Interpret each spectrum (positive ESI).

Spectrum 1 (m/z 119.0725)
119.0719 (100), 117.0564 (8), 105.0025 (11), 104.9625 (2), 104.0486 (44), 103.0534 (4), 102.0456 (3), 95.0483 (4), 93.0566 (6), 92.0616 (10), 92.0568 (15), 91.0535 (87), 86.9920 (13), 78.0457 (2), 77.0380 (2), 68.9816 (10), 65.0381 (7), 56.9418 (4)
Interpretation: Losses from the precursor: HCN to 92.0616. Small ions: 104.0486 C7H6N+, 91.0535 C7H7+, 65.0381 C5H5+. Often a marker: 91.0535 (benzyl or tropylium); isomers are possible. Retention time: 301 s.

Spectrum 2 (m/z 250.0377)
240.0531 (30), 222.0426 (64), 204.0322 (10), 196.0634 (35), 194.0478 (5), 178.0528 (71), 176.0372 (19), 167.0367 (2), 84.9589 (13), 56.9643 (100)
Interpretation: Likely calcium adduct ion: CaC10H12NO4+. Retention time: 301 s.

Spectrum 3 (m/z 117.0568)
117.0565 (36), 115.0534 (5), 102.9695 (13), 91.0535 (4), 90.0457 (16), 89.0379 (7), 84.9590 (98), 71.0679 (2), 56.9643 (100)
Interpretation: Losses from the precursor: HCN to 90.0457. Small ions: 89.0379 C7H5+. Retention time: 302 s.

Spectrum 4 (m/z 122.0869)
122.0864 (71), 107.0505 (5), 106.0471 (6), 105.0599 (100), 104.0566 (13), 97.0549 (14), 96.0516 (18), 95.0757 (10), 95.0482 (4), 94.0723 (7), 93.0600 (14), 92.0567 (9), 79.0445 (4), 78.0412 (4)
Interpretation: Tentative composition C8H10N+. The selected precursor is its M+2 isotope peak. Retention time: 301 s.

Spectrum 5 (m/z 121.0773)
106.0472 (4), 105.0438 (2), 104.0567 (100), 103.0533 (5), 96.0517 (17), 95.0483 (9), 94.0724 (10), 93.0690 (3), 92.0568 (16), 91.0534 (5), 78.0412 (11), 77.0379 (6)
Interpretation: Small ions: 77.0379 C6H5+. Retention time: 301 s.

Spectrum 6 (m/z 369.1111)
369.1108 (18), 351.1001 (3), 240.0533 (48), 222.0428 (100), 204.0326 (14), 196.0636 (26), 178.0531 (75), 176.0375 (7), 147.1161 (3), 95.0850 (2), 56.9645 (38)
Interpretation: Ranked ion formulas (unconfirmed): C18H23Cl2N2O2+ (88% of fragment height). Top candidate: [M+H]+ of C18H22Cl2N2O2. If C18H23Cl2N2O2+: main product ions: 240.0533 C9H16Cl2NO2+, 222.0428 C9H14Cl2NO+, 204.0326 C9H12Cl2N+, 196.0636 C8H16Cl2N+. Retention time: 301 s.

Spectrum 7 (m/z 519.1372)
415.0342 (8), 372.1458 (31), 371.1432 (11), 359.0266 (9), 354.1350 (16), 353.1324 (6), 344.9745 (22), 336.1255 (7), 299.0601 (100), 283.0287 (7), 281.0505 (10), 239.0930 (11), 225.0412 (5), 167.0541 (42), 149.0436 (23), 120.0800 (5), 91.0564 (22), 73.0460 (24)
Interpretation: Likely siloxane background ion. Retention time: 302 s.

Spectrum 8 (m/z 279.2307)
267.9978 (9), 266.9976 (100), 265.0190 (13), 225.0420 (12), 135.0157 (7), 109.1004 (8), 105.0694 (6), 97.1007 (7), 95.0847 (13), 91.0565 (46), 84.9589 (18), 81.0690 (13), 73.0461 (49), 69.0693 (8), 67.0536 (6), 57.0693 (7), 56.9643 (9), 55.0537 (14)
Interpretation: Composition C18H31O2+; not identified further. Much of the strong signal is not assigned to this ion. Retention time: 300 s.

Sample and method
Species: Homo sapiens
Instrument: Orbitrap Fusion Lumos
Extract: cold ethanol protein precipitation
Group: suite 1 material B
Material: plasma (NIST RM 8231 suite)
Method: C18 HSS T3, positive mode
Study: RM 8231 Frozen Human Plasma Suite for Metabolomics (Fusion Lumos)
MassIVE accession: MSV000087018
